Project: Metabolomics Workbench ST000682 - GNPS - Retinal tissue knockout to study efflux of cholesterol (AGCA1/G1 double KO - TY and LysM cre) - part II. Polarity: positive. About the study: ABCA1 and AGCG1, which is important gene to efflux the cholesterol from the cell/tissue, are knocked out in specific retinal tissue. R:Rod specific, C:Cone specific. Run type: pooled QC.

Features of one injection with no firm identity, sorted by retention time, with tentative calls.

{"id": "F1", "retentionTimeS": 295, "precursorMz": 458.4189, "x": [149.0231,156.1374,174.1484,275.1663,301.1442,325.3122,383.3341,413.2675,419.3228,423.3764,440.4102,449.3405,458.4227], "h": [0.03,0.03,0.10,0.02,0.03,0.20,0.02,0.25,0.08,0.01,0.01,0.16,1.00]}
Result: Best ion formula, uncertain: C27H56NO4+.

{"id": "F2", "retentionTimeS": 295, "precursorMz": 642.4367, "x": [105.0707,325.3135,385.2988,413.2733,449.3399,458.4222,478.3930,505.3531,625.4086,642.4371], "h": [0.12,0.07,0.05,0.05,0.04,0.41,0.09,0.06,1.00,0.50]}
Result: Precursor loses NH3 to 625.4086. Fragments with one fitting formula: 105.0707 C8H9+.

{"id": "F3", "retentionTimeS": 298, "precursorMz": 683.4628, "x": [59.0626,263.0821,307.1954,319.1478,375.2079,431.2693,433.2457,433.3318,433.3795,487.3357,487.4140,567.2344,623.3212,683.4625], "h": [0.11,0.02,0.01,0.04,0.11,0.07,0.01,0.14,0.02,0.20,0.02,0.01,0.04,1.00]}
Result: Best ion formula, uncertain: C36H69NaO8P+. This ion alone may not settle the call.
